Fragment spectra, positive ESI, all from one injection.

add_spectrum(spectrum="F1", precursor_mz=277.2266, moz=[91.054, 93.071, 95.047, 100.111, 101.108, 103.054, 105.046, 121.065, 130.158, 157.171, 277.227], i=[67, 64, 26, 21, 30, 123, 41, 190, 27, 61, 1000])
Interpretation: Ion formula probably C17H29N2O+. It comes off at 385 s.
Ranked candidates for C17H28N2O [M+H]+: CCCCN(C=NCCc1ccc(O)cc1)CCCC (in silico): 0.10; none of these: 0.90
Fragment ions: 91.054 C7H7+ (C10H22N2O lost); 93.071 C7H9+ (C10H20N2O lost); 101.108 C5H13N2+ (C12H16O lost); 103.054 C8H7+ (C9H22N2O lost); 105.046 C6H5N2+ (C11H24O lost); 121.065 C8H9O+ (C9H20N2 lost); 157.171 C9H21N2+ (C8H8O lost); 277.227 C17H29N2O+ (precursor)

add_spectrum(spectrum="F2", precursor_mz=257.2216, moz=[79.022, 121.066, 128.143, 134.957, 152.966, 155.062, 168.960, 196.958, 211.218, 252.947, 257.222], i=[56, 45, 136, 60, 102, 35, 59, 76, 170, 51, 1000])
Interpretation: Ion formula probably C14H29N2O2+. It comes off at 388 s.

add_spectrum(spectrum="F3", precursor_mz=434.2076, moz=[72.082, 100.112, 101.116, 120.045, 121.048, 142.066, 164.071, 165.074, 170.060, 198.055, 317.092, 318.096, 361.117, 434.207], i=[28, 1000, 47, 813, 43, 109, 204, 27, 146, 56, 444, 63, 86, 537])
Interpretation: By mass alone: 142.066 C10H8N+, 100.112 C6H14N+. It comes off at 390 s.

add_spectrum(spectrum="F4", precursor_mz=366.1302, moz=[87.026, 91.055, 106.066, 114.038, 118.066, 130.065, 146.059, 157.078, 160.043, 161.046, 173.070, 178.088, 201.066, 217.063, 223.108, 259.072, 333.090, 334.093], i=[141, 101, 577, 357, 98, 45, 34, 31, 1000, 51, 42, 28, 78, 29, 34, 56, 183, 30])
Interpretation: Formula candidates: C17H24N3O2S2+ 0.27. By mass alone: 118.066 C8H8N+, 106.066 C7H8N+, 91.055 C7H7+. It comes off at 391 s.

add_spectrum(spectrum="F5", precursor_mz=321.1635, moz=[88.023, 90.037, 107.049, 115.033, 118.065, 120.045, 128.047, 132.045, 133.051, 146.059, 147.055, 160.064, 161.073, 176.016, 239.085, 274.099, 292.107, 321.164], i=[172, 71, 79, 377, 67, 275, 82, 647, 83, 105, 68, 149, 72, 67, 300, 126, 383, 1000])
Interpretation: By mass alone: 118.065 C8H8N+. It comes off at 392 s.

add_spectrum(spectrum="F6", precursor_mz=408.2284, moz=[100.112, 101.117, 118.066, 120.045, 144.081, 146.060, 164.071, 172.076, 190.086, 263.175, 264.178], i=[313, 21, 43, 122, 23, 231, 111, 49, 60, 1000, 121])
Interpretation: Formula candidates: C24H30N3O3+ 0.86. If right, neutral C24H29N3O3, [M+H]+. If C24H30N3O3+: peaks explained: 263.175 C15H23N2O2+, 190.086 C11H12NO2+, 172.076 C11H10NO+, 164.071 C9H10NO2+, 146.060 C9H8NO+, 120.045 C7H6NO+, 118.066 C8H8N+, 100.112 C6H14N+. It comes off at 397 s.

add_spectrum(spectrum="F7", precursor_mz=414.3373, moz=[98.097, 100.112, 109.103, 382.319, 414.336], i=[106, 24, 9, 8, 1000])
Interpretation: Ion formula probably C27H44NO2+. It comes off at 397 s.
Ranked candidates for C27H43NO2 [M+H]+: Ziebeimine, CC1CCC2C(C)C3=C(CN2C1)C1CC2C(CC(O)C4CC(O)CCC42C)C1CC3: 0.33; Veralkamine, CC1CCC(C(C)C2(C)C3=CCC4C(CC=C5CC(O)CCC54C)C3CC2O)NC1: 0.12; none of these: 0.55
Fragment ions: 98.097 C6H12N+; 100.112 C6H14N+; 414.336 C27H44NO2+ (precursor)

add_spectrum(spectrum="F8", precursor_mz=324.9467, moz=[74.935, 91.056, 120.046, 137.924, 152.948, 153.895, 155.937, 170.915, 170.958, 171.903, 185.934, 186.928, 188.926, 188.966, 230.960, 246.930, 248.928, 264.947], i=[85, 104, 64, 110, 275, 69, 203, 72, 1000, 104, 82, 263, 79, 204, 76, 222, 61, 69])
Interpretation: Reads as inorganic or metal-containing ion. It comes off at 416 s.

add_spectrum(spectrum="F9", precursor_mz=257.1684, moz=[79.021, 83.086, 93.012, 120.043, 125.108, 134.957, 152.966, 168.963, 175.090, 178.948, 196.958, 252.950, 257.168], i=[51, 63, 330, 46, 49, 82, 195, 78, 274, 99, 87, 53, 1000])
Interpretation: By mass alone: 125.108 C7H13N2+, 83.086 C6H11+. It comes off at 422 s.

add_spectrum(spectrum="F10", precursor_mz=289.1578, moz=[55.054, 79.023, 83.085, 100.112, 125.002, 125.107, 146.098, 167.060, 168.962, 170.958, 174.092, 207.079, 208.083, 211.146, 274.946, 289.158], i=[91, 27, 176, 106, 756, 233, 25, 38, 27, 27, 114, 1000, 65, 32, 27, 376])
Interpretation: Ion formula probably C13H25N2O3S+. It comes off at 423 s.
Ranked candidates for C13H24N2O3S [M+H]+: (cyclohexylamino)-cyclohexyliminomethanesulfonic acid, O=S(=O)(O)C(=NC1CCCCC1)NC1CCCCC1: 0.46; none of these: 0.54
Fragment ions: 55.054 C4H7+; 83.085 C6H11+; 100.112 C6H14N+ (C7H11NO3S lost); 125.107 C7H13N2+ (C6H12O3S lost); 174.092 C11H12NO+ (C2H13NO2S lost); 207.079 C7H15N2O3S+ (C6H10 lost); 289.158 C13H25N2O3S+ (precursor)

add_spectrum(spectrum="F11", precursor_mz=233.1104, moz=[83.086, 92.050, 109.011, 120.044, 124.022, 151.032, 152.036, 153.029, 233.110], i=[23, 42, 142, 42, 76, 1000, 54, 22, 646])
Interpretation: [M+H]+ of C13H16N2S, probably N-Cyclohexyl-1,3-benzothiazol-2-amine, c1ccc2sc(NC3CCCCC3)nc2c1. It comes off at 426 s.
Ranked candidates for C13H16N2S [M+H]+: N-Cyclohexyl-1,3-benzothiazol-2-amine, c1ccc2sc(NC3CCCCC3)nc2c1: 0.77; none of these: 0.23
Fragment ions: 92.050 C6H6N+ (C7H11NS lost); 109.011 C6H5S+ (C7H12N2 lost); 124.022 C6H6NS+ (C7H11N lost); 151.032 C7H7N2S+ (*Nc1nc2ccccc2s1); 233.110 C13H17N2S+ (precursor)

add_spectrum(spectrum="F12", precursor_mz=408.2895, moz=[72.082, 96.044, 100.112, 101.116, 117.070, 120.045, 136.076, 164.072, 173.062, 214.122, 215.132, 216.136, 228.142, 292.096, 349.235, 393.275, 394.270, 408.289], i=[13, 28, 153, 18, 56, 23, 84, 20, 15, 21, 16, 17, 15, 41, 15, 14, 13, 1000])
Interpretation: By mass alone: 136.076 C8H10NO+, 117.070 C9H9+, 100.112 C6H14N+, 72.082 C4H10N+. Commonly read as 136.076 (tyrosine immonium), though other structures fit. It comes off at 434 s.

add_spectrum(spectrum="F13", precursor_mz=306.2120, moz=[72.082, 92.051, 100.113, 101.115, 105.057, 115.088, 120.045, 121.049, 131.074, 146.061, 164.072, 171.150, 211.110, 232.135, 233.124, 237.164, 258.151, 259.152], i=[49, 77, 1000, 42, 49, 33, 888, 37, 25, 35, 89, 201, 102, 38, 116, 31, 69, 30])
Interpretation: By mass alone: 100.113 C6H14N+, 92.051 C6H6N+. It comes off at 434 s.

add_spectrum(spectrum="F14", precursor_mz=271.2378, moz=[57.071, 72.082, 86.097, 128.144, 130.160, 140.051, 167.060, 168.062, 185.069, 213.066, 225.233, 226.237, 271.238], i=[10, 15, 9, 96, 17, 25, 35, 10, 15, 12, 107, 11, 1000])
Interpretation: Likely formula C15H30N2O2 ([M+H]+, ion C15H31N2O2+). It comes off at 436 s.
Fragment ions: 57.071 C4H9+; 72.082 C4H10N+ (C11H21NO2 lost); 86.097 C5H12N+ (C10H19NO2 lost); 128.144 C8H18N+ (C7H13NO2 lost); 130.160 C8H20N+ (C7H11NO2 lost); 225.233 C14H29N2+ (CH2O2 lost); 271.238 C15H31N2O2+ (precursor)

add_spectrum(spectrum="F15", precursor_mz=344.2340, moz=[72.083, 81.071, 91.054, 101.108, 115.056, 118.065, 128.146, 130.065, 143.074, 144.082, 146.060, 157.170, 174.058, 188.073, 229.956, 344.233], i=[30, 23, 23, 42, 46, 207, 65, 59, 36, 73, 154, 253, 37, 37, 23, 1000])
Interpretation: Formula candidates: C20H30N3O2+ 0.36. By mass alone: 157.170 C9H21N2+, 130.065 C9H8N+, 118.065 C8H8N+, 101.108 C5H13N2+, 91.054 C7H7+, 81.071 C6H9+. Commonly read as 130.065 (indole methylene), though other structures fit. It comes off at 442 s.

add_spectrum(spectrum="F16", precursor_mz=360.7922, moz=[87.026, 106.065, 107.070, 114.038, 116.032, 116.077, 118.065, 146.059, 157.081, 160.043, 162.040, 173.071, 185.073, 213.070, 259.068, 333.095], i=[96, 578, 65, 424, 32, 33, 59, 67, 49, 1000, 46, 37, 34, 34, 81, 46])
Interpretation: By mass alone: 118.065 C8H8N+, 106.065 C7H8N+. It comes off at 450 s.

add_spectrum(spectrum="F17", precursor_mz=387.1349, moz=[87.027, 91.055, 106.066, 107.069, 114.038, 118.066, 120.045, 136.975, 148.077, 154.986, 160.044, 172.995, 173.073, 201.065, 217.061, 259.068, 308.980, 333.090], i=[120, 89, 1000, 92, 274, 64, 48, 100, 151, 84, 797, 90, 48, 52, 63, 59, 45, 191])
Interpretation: By mass alone: 118.066 C8H8N+, 106.066 C7H8N+, 91.055 C7H7+. It comes off at 450 s.

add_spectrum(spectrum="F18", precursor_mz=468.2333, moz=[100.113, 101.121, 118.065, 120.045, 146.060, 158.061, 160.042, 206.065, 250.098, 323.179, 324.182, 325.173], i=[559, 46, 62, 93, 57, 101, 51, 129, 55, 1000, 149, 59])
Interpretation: By mass alone: 118.065 C8H8N+, 100.113 C6H14N+. It comes off at 451 s.

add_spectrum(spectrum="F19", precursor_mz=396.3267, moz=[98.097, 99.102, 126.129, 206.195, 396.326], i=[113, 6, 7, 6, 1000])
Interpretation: Likely formula C27H41NO ([M+H]+, ion C27H42NO+). A better scan would help confirm this. It comes off at 453 s.
Ranked candidates for C27H41NO [M+H]+: CC1CCC2C(C)C3C(CC4C5CCC6CC=CC(=O)C6(C)C5CCC43C)N2C1: 0.09; CC1CCC2C(C)C3=C(CC4C5CCC6CC(=O)CCC6(C)C5CCC34C)N2C1: 0.08; CC1CCC(C(C)C2(C)CCC3C2=CCC2C3CC=C3C=C(O)CCC32C)NC1: 0.06; none of these: 0.77
Fragment ions: 98.097 C6H12N+; 396.326 C27H42NO+ (precursor)

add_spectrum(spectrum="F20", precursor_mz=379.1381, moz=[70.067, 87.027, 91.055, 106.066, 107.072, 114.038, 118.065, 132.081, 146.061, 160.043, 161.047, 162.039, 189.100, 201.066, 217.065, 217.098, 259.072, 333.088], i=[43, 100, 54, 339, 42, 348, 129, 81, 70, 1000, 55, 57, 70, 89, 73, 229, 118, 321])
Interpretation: By mass alone: 132.081 C9H10N+, 118.065 C8H8N+, 106.066 C7H8N+, 91.055 C7H7+. It comes off at 458 s.

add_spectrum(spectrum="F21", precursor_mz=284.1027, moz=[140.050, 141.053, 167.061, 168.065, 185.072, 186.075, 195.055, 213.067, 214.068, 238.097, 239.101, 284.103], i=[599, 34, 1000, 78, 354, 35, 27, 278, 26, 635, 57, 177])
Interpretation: Tentatively 2-(9H-pyrido[3,4-b]indole-3-carbonylamino)propanoic acid, CC(NC(=O)c1cc2c(cn1)[nH]c1ccccc12)C(=O)O (C15H13N3O3, [M+H]+). It comes off at 466 s.
Ranked candidates for C15H13N3O3 [M+H]+: 2-(9H-pyrido[3,4-b]indole-3-carbonylamino)propanoic acid, CC(NC(=O)c1cc2c(cn1)[nH]c1ccccc12)C(=O)O: 0.64; CC(NC(=O)c1nccc2c1[nH]c1ccccc12)C(=O)O (in silico): 0.05; none of these: 0.31
Fragment ions: 140.050 C10H6N+ (C5H8N2O3 lost); 167.061 C11H7N2+ (C4H7NO3 lost); 185.072 C11H9N2O+ (C4H5NO2 lost); 213.067 C12H9N2O2+ (C3H5NO lost); 238.097 C14H12N3O+ (CH2O2 lost); 284.103 C15H14N3O3+ (precursor)

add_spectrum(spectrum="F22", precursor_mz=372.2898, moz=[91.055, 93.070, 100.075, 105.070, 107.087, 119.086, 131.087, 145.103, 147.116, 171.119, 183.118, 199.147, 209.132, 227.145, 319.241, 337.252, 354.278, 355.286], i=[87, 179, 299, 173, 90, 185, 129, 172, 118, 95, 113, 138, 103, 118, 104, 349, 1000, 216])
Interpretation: The ion is C24H38NO2+. It comes off at 467 s.

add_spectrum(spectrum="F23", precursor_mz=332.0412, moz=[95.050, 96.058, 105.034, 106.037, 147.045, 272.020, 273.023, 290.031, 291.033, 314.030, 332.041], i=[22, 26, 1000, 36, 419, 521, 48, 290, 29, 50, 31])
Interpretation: Neutral losses: C2H2O to 290.031, C2H4O2 to 272.020. It comes off at 471 s.

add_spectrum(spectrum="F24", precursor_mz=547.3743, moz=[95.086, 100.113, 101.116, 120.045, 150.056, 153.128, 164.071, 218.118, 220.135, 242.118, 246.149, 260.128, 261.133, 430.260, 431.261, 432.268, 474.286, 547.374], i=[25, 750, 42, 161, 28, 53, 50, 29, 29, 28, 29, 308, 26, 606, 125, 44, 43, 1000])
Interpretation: Ion formula probably C31H51N2O6+. It comes off at 491 s.
Fragment ions: 100.113 C6H14N+; 120.045 C7H6NO+; 153.128 C10H17O+; 164.071 C9H10NO2+; 260.128 C15H18NO3+; 430.260 C25H36NO5+ (C6H15NO lost); 474.286 C27H40NO6+ (C4H11N lost); 547.374 C31H51N2O6+ (precursor)

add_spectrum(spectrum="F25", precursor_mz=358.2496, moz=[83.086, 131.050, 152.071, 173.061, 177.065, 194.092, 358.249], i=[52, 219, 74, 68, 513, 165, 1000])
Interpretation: By mass alone: 152.071 C8H10NO2+, 83.086 C6H11+. It comes off at 491 s.

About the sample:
Mass spectrometer: ESI-qQTOF Impact II
Preparation in this study: Cultures 7 days at 28 C, ethyl acetate extraction; 2 ul injected on BEH C18 column, water/acetonitrile gradient with formic acid; Bruker Impact II QqTOF, positive mode, data-dependent MS/MS.
Medium: A1
Run type: medium control
Extract: ethyl acetate crude extract
Method: positive mode UPLC-MS/MS
Project: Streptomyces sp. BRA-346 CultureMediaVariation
Keywords: Marine Bacteria, Epoxyketone peptides, Proteasome inhibitors, Lipopeptides, Metabolomics, NP3_MS_Workflow
Repository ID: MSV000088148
